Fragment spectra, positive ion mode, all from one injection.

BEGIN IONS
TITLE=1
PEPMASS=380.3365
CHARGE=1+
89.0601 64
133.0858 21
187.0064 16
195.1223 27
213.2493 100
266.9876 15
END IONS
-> Ion formula probably C20H46NO5+. tR 27.7 min. Collision energy 30.

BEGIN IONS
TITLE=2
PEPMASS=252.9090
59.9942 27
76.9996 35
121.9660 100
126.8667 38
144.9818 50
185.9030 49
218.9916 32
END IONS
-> Likely inorganic or metal-containing ion. tR 27.7 min. Collision energy 30.

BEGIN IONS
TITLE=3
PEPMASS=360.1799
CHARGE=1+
66.9150 17
105.0338 21 C7H5O+
161.9082 19
163.0750 100 C10H11O2+
END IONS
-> Ion formula probably C20H26NO5+. tR 27.7 min. Collision energy 30.
Chance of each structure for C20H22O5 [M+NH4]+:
Di(propylene glycol) dibenzoate, CC(COCC(C)OC(=O)c1ccccc1)OC(=O)c1ccccc1, p=36%
2-(2-benzoyloxypropoxy)propyl benzoate, CC(COC(=O)c1ccccc1)OCC(C)OC(=O)c1ccccc1, p=6%
not listed, p=58%

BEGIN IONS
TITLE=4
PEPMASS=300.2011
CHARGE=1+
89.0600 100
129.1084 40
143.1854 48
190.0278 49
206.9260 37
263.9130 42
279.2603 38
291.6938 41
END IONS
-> The ion is C12H30NO7+. This ion alone may not settle the call. Much of the strong signal is not assigned to this ion. tR 27.7 min. Collision energy 30.

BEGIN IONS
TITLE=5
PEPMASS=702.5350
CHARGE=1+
89.0600 100 C4H9O2+
133.0857 69 C6H13O3+
229.8191 5
238.8855 7
358.2076 6 C14H32NO9+
458.2433 7
568.1407 7
636.1943 7
END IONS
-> Ion formula probably C35H76NO12+. tR 27.8 min. Collision energy 30.
Chance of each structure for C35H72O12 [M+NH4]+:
CCCCCCCCCCCCCOCCOCCOCCOCCOCCOCCOCCOCCOCCOCCOCCO, p=12%
CCCCCCCOCCOCCOCCOCCOCCOCCOCCOCCOCCOCCOCCOCCCCCC, p=3%
not listed, p=85%

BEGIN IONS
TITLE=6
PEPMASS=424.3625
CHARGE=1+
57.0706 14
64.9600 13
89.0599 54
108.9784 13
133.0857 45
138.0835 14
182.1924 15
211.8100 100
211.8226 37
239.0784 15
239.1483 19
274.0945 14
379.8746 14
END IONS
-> Ion formula probably C22H50NO6+. This spectrum alone may not be enough to confirm it. Much of the strong signal is not assigned to this ion. tR 27.7 min. Collision energy 30.

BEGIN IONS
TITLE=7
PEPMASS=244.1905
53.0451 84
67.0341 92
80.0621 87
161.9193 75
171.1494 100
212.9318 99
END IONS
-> Ion formula probably C13H26NO3+. Much of the strong signal is not assigned to this ion. tR 27.8 min. Collision energy 30.

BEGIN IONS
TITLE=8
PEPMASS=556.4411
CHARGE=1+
55.8920 9
89.0600 100 C4H9O2+
133.0856 71 C6H13O3+
161.8475 8
162.9694 8
177.1120 16 C8H17O4+
210.9223 15
210.9308 40
210.9437 59
231.1003 9
285.1471 9
298.7329 9
317.8154 9
333.1596 9
END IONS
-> Ion C28H62NO9+, likely [M+NH4]+ of C28H58O9; structure open. tR 27.7 min. Collision energy 30.
Chance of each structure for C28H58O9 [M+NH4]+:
Octaethylene glycol monododecyl ether, CCCCCCCCCCCCOCCOCCOCCOCCOCCOCCOCCOCCO, p=39%
CCCCCCOCCOCCOCCOCCOCCOCCOCCOCCOCCCCCC, p=12%
CCCCCCCOCCOCCOCCOCCOCCOCCOCCOCCOCCCCC, p=11%
not listed, p=38%

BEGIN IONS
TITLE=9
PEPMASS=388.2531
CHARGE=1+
81.0853 29
89.0602 84 C4H9O2+
133.0858 36 C6H13O3+
214.0695 100
214.0823 89
261.2801 34
306.1707 33
END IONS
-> Tentatively Octaethylene glycol, OCCOCCOCCOCCOCCOCCOCCOCCO (C16H34O9, [M+NH4]+). The spectrum may be mixed. tR 27.7 min. Collision energy 30.
Chance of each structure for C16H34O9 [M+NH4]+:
Octaethylene glycol, OCCOCCOCCOCCOCCOCCOCCOCCO, p=65%
not listed, p=35%

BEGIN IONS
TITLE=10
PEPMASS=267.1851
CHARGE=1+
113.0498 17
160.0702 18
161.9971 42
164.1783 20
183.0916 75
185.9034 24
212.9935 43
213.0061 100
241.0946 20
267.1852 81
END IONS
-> Ion formula probably C18H23N2+. This scan alone may not settle the call. Much of the strong signal is not assigned to this ion. The spectrum may be mixed. tR 27.8 min. Collision energy 30.

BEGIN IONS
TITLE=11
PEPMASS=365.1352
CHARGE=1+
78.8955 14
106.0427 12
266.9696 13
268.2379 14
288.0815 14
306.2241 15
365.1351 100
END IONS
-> Ion formula probably C20H22NaO5+. This ion alone may not settle the call. tR 27.8 min. Collision energy 30.

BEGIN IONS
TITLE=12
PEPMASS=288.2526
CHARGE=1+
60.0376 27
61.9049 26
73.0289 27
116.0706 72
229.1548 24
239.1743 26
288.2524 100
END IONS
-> The ion is C16H34NO3+. tR 27.8 min. Collision energy 30.

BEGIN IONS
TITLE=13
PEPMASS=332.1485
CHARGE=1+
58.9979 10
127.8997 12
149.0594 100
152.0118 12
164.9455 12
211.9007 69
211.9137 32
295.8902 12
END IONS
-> Ion formula probably C18H22NO5+. This scan alone may not settle the call. The spectrum may be mixed. tR 27.8 min. Collision energy 30.

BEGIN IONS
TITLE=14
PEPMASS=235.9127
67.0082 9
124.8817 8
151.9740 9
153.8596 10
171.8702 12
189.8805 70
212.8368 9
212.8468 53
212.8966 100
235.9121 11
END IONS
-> Likely inorganic or metal-containing ion. tR 27.7 min. Collision energy 30.

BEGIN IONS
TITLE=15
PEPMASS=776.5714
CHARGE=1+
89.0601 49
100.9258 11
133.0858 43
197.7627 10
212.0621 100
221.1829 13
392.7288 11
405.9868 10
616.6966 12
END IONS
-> Low-mass fragments fit 133.0858 C6H13O3+, 89.0601 C4H9O2+. tR 27.8 min. Collision energy 30.

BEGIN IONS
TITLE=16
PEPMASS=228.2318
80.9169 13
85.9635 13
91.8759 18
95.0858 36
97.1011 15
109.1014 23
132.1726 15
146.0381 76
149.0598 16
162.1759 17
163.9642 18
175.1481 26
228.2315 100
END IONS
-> Ion formula probably C14H30NO+. This spectrum alone may not be enough to confirm it. Much of the strong signal is not assigned to this ion. The spectrum may be mixed. tR 27.7 min. Collision energy 30.

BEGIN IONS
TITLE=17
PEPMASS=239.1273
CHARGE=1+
59.0497 12 C3H7O+
76.9831 12
84.9055 13
89.0601 100 C4H9O2+
105.0336 19 C7H5O+
133.0857 31 C6H13O3+
163.0753 36 C10H11O2+
214.1313 70
END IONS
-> Ion C13H19O4+, likely [M+H]+ of C13H18O4; structure open. The spectrum may be mixed. tR 27.8 min. Collision energy 30.

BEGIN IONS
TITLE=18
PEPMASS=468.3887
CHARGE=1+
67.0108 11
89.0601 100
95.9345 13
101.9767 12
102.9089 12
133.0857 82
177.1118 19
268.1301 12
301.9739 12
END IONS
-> [M+NH4]+ of C24H50O7; a weak lead is Hexaethylene glycol monododecyl ether, CCCCCCCCCCCCOCCOCCOCCOCCOCCOCCO or something close to it. tR 27.8 min. Collision energy 30.
Chance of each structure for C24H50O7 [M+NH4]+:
Hexaethylene glycol monododecyl ether, CCCCCCCCCCCCOCCOCCOCCOCCOCCOCCO, p=28%
not listed, p=72%

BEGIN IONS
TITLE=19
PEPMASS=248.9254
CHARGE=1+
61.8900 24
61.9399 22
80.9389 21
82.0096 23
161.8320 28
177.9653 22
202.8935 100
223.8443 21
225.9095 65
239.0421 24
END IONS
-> Likely inorganic or metal-containing ion. tR 27.7 min. Collision energy 30.

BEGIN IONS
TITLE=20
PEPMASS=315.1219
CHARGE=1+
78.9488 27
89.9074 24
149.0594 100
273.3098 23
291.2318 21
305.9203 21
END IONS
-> Ion formula probably C18H19O5+. This scan alone may not settle the call. Much of the strong signal is not assigned to this ion. tR 27.8 min. Collision energy 30.

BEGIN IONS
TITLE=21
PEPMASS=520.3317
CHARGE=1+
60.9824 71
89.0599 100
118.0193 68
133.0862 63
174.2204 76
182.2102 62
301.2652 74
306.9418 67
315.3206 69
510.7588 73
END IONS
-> Likely undecaethylene glycol, OCCOCCOCCOCCOCCOCCOCCOCCOCCOCCOCCO (C22H46O12, [M+NH4]+). Much of the strong signal is not assigned to this ion. tR 27.8 min. Collision energy 30.

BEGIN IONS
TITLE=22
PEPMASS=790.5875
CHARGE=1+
66.0272 10
87.0443 18 C4H7O2+
89.0600 100 C4H9O2+
125.0437 9 C3H9O5+
131.0701 11 C6H11O3+
131.8501 8
133.0857 53 C6H13O3+
161.9005 11
478.1222 11
536.1472 12
603.6609 12
690.5103 10
END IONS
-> Ion formula probably C39H84NO14+. This spectrum alone may not be enough to confirm it. tR 27.8 min. Collision energy 30.
Chance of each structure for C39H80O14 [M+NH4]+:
CCCCCCCCCCCCCOCCOCCOCCOCCOCCOCCOCCOCCOCCOCCOCCOCCOCCO, p=17%
CC(C)CCCCCCCCCCOCCOCCOCCOCCOCCOCCOCCOCCOCCOCCOCCOCCOCCO, p=3%
not listed, p=80%

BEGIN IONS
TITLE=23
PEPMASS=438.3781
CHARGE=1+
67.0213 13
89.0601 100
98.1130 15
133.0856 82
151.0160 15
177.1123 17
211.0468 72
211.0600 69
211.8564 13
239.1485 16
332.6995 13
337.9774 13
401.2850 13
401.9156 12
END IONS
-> Ion formula probably C23H52NO6+. This spectrum alone may not be enough to confirm it. tR 27.7 min. Collision energy 30.

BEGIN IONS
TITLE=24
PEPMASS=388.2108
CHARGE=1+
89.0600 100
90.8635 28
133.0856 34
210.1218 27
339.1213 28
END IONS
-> Ion formula probably C22H30NO5+. This scan alone may not settle the call. tR 27.8 min. Collision energy 30.

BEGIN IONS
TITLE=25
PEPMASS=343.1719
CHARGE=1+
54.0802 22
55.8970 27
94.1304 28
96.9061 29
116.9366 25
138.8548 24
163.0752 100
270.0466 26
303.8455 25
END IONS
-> No annotation. The spectrum may be mixed. tR 27.8 min. Collision energy 30.

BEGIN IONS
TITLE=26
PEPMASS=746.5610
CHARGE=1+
59.0096 6
80.9055 7
87.0444 11 C4H7O2+
89.0600 100 C4H9O2+
107.9221 6
116.1220 6
133.0857 62 C6H13O3+
177.1119 8 C8H17O4+
215.2213 7
END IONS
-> [M+NH4]+ of C37H76O13; a weak lead is CCCCCCCCCCCCCOCCOCCOCCOCCOCCOCCOCCOCCOCCOCCOCCOCCO or something close to it. tR 27.8 min. Collision energy 30.
Chance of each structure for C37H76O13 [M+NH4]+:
CCCCCCCCCCCCCOCCOCCOCCOCCOCCOCCOCCOCCOCCOCCOCCOCCO, p=28%
CC(C)CCCCCCCCCCOCCOCCOCCOCCOCCOCCOCCOCCOCCOCCOCCOCCO, p=4%
not listed, p=68%

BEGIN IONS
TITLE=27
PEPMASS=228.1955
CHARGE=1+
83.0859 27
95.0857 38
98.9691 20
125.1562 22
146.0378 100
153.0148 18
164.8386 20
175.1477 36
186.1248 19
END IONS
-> Ion formula probably C13H26NO2+. This scan alone may not settle the call. Much of the strong signal is not assigned to this ion. The spectrum may be mixed. tR 27.7 min. Collision energy 30.

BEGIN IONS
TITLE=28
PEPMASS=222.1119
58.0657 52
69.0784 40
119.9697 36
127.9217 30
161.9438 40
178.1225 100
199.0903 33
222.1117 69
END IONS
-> Ion formula probably C12H16NO3+. This scan alone may not settle the call. tR 27.8 min. Collision energy 30.

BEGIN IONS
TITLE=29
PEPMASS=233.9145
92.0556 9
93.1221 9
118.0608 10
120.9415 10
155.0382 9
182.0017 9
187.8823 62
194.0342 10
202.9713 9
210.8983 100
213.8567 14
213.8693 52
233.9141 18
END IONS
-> Likely inorganic or metal-containing ion. The spectrum may be mixed. tR 27.7 min. Collision energy 30.

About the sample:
Instrument: Thermo Q Exactive HF-X Orbitrap
Study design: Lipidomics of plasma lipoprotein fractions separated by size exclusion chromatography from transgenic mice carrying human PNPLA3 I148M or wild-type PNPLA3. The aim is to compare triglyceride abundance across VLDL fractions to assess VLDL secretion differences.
Preparation in this study: Plasma fractionated by FPLC (Superose 6); lipids extracted with MTBE/methanol/water with SPLASH internal standard; reversed-phase C30 LC-MS, Q Exactive HF-X, polarity switching, 200-1400 m/z.
Run type: pooled QC
Method: reversed phase C30, polarity switching
This injection: chromatography: Reversed phase; Thermo Accucore C30 (150 x 2.1 mm, 2.6 µm); sec fraction: QC Pool
Project: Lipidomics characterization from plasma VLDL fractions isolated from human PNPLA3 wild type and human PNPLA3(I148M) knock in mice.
